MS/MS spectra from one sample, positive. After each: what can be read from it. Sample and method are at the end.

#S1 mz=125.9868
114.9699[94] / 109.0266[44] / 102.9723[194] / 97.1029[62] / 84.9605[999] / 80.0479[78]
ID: Probably not a sample metabolite as such: calcium adduct ion, CaC3H4NO2+. Observed at 65 s.

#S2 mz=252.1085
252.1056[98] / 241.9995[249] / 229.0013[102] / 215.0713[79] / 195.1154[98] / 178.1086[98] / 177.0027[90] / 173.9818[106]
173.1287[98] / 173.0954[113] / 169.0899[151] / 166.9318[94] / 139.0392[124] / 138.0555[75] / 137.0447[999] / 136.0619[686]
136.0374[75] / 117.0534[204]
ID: Main product ions: 178.1086 C8H12N5+, 139.0392 C7H7O3+, 138.0555 C7H8NO2+, 137.0447 C5H5N4O+, 136.0619 C5H6N5+. Likely formula C10H13N5O3 ([M+H]+, ion C10H14N5O3+). Observed at 78 s.
Ranked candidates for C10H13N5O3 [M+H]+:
0.11 cordycepin, Nc1ncnc2c1ncn2C1OC(CO)CC1O
0.10 Deoxyadenosine, Nc1ncnc2c1ncn2C1CC(O)C(CO)O1
0.08 Oxetanocin A, Nc1ncnc2c1ncn2C1OC(CO)C1CO
0.05 5'-deoxyadenosine, CC1OC(n2cnc3c(N)ncnc32)C(O)C1O
0.04 Nc1ncnc2c1ncn2C1OCC(CO)C1O
0.62 not listed

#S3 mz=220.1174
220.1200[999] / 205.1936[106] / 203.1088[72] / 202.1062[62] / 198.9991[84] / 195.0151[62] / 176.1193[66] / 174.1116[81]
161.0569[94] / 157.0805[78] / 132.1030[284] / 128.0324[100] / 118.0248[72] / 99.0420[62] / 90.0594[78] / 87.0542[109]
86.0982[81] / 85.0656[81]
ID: Losses from the precursor: H2O to 202.1062, CH2O2 to 174.1116. Fragment formulas: 174.1116 C8H16NO3+, 132.1030 C6H14NO2+, 85.0656 C5H9O+. The ion is C9H18NO5+. Observed at 80 s.

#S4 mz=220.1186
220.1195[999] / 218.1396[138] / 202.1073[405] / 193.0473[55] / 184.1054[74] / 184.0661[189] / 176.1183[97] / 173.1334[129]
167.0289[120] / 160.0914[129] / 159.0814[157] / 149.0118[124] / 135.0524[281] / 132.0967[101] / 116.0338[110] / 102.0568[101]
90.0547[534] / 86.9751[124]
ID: Losses from the precursor: H2O to 202.1073. Fragment formulas: 202.1073 C9H16NO4+, 116.0338 C4H6NO3+, 90.0547 C3H8NO2+. [M+H]+ of C9H17NO5; a weak lead is pantothenic acid, CC(C)(CO)C(O)C(=O)NCCC(=O)O or something close to it. Observed at 81 s.

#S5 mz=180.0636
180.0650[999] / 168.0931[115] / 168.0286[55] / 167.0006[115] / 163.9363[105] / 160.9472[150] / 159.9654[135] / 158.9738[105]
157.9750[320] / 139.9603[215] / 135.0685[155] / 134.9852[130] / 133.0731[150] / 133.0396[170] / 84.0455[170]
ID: Best ion formula, uncertain: C7H11NNaO3+. Another ion of the same compound would help confirm this. Much of the strong signal is not assigned to this ion. Observed at 86 s.

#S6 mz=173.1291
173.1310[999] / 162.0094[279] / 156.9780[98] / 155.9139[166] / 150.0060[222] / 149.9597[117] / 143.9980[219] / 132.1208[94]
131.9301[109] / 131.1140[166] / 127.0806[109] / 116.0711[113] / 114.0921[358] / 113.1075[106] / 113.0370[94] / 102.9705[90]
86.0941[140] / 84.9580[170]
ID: Losses from the precursor: C2H4O2 to 113.1075. Fragments with one fitting formula: 116.0711 C5H10NO2+, 113.1075 C6H13N2+. Formula: undetermined. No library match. Observed at 87 s.

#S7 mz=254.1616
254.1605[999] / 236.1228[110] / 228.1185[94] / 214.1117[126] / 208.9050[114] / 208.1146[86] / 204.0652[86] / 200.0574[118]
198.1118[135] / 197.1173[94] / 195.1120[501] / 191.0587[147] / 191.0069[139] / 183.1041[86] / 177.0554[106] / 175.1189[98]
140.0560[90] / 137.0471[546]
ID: The ion is C11H20N5O2+. A better scan would help confirm this. Observed at 87 s.

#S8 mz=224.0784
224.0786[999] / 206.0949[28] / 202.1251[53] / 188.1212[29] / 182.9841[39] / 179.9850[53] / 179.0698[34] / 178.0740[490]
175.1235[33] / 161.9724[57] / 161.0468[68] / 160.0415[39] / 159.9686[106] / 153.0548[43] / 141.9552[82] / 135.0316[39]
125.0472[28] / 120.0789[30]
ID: Losses from the precursor: CH2O2 to 178.0740. Likely formula C8H9N5O3 ([M+H]+, ion C8H10N5O3+). A better scan would help confirm this. Observed at 88 s.
Ranked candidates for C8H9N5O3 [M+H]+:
0.37 2-[(6-oxo-1,7-dihydropurin-2-yl)amino]propanoic acid, CC(Nc1nc2nc[nH]c2c(=O)[nH]1)C(=O)O
0.63 not listed

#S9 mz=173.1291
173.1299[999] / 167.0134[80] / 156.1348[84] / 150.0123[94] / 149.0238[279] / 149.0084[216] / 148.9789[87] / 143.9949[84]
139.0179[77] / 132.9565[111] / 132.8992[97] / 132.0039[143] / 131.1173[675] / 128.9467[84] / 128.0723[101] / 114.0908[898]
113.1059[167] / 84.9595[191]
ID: Losses from the precursor: C2H2O to 131.1173, C2H7N to 128.0723. Peaks explained: 131.1173 C6H15N2O+, 114.0908 C6H12NO+, 113.1059 C6H13N2+. Likely formula C8H16N2O2 ([M+H]+, ion C8H17N2O2+). Observed at 88 s.
Ranked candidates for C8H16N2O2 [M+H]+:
0.09 CCNC(=O)CCCNC(C)=O (in silico)
0.05 N-(4-acetamidobutyl)acetamide, CC(=O)NCCCCNC(C)=O
0.86 not listed

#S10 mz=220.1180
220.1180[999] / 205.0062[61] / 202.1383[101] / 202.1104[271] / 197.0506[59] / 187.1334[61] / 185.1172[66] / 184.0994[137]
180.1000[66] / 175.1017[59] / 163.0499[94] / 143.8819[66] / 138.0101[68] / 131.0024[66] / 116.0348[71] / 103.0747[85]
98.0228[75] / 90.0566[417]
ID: Fragments: 103.0747 C5H11O2+, 90.0566 C3H8NO2+. [M+H]+ of C9H17NO5; best candidate, uncertain: pantothenic acid, CC(C)(CO)C(O)C(=O)NCCC(=O)O. Observed at 89 s.

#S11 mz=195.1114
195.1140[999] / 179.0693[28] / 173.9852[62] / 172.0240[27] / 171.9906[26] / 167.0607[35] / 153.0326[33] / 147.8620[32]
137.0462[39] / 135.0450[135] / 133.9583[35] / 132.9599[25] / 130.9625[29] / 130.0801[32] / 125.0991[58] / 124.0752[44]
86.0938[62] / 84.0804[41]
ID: Fragments with one fitting formula: 84.0804 C5H10N+. Commonly read as 84.0804 (lysine or pipecolate immonium), though other structures fit. Formula: undetermined. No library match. Observed at 89 s.

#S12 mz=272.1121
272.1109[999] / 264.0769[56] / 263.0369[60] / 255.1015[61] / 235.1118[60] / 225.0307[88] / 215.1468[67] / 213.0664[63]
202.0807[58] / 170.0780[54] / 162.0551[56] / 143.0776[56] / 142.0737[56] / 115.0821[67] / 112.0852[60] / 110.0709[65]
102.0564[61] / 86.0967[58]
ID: Best ion formula, uncertain: C10H19NNaO6+. Another ion of the same compound would help confirm this. Observed at 89 s.

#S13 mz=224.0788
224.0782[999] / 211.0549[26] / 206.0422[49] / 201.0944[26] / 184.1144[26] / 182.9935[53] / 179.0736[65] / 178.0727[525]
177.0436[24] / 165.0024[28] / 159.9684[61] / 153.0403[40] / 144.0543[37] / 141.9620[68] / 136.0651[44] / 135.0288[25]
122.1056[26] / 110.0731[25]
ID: Losses from the precursor: CH2O2 to 178.0727. Likely formula C8H9N5O3 ([M+H]+, ion C8H10N5O3+). A better scan would help confirm this. Observed at 90 s.
Ranked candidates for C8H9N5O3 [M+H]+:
0.37 2-[(6-oxo-1,7-dihydropurin-2-yl)amino]propanoic acid, CC(Nc1nc2nc[nH]c2c(=O)[nH]1)C(=O)O
0.63 not listed

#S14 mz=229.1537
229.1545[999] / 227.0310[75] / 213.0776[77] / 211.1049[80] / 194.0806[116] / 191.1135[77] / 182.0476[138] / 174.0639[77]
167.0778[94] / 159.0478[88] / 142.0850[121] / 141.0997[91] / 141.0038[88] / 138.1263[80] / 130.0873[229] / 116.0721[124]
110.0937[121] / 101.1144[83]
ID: The ion is C11H21N2O3+. A better scan would help confirm this. Observed at 90 s.

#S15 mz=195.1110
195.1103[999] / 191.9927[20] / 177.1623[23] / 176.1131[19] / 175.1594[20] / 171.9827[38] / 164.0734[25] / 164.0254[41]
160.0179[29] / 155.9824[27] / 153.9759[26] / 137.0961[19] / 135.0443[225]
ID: The ion is C8H16N2NaO2+. Another ion of the same compound would help confirm this. Observed at 90 s.

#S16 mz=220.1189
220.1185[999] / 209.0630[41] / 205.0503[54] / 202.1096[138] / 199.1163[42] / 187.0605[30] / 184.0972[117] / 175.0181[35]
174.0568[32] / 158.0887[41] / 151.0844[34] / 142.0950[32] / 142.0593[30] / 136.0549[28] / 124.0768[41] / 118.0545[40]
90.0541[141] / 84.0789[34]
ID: Losses from the precursor: H2O to 202.1096, 2 H2O to 184.0972. Assigned ions: 184.0972 C9H14NO3+, 124.0768 C7H10NO+, 90.0541 C3H8NO2+. Likely formula C9H17NO5 ([M+H]+, ion C9H18NO5+). Observed at 91 s.

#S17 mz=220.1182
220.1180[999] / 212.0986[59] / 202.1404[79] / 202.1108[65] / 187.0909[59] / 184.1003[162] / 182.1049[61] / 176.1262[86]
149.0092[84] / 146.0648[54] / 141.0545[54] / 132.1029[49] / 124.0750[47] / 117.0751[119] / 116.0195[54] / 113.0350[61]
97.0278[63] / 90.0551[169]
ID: Fragment formulas: 176.1262 C8H18NO3+, 90.0551 C3H8NO2+. [M+H]+ of C9H17NO5; best candidate, uncertain: pantothenic acid, CC(C)(CO)C(O)C(=O)NCCC(=O)O. Observed at 92 s.

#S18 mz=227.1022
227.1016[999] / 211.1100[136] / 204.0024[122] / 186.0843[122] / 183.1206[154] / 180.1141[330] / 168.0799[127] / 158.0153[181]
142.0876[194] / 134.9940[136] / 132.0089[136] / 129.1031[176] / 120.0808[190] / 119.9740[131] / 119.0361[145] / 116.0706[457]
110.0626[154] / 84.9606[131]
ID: The ion is C10H15N2O4+. A better scan would help confirm this. Observed at 93 s.

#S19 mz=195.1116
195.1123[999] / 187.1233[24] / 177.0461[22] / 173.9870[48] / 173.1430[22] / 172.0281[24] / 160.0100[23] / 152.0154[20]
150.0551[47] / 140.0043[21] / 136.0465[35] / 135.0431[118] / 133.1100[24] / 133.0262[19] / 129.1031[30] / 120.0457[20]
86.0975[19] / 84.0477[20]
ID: Losses from the precursor: C2H7N to 150.0551. Fragments with one fitting formula: 86.0975 C5H12N+. Commonly read as 86.0975 (leucine or isoleucine immonium), though other structures fit. Formula: undetermined. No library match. Observed at 93 s.

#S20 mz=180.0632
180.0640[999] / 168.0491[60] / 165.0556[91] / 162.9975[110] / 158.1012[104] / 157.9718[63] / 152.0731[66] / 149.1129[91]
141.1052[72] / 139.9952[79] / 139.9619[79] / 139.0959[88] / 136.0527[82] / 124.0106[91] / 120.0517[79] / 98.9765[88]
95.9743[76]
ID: The ion is C7H11NNaO3+. Another ion of the same compound would help confirm this. Observed at 93 s.

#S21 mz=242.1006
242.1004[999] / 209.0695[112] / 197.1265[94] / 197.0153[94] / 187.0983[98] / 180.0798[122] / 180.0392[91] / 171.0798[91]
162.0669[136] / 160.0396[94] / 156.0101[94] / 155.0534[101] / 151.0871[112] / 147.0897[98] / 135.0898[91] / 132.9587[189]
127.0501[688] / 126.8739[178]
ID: Best ion formula, uncertain: C11H16NO5+. A better scan would help confirm this. Observed at 94 s.

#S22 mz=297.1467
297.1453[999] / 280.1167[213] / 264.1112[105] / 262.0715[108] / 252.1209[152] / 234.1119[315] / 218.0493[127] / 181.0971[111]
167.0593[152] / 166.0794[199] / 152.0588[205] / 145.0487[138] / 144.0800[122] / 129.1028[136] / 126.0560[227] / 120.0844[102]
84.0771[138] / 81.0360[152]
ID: Best ion formula, uncertain: C14H21N2O5+. A better scan would help confirm this. Observed at 94 s.

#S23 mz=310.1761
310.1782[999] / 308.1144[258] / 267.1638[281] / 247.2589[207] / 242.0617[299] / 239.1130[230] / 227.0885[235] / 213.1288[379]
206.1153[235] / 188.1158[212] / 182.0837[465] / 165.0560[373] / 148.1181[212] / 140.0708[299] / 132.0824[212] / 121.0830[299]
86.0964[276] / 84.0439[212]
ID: The ion is C15H24N3O4+. A better scan would help confirm this. Observed at 94 s.

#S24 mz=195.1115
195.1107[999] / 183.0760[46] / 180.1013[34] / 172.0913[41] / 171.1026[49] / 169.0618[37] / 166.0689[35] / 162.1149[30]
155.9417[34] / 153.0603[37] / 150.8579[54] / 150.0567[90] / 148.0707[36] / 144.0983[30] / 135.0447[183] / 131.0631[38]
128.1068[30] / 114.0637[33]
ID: The ion is C8H16N2NaO2+. Another ion of the same compound would help confirm this. Observed at 94 s.

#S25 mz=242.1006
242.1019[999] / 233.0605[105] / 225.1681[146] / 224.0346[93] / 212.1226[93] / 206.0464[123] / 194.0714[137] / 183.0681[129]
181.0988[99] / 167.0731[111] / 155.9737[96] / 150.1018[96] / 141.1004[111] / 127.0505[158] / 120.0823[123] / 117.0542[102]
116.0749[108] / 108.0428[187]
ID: Best ion formula, uncertain: C11H16NO5+. A better scan would help confirm this. Observed at 96 s.

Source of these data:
Source: Mus musculus
Instrument: maXis
Preparation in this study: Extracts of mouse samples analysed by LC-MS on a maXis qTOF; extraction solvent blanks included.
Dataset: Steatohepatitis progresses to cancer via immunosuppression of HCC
Keywords: HCC, NAFLD, NASH
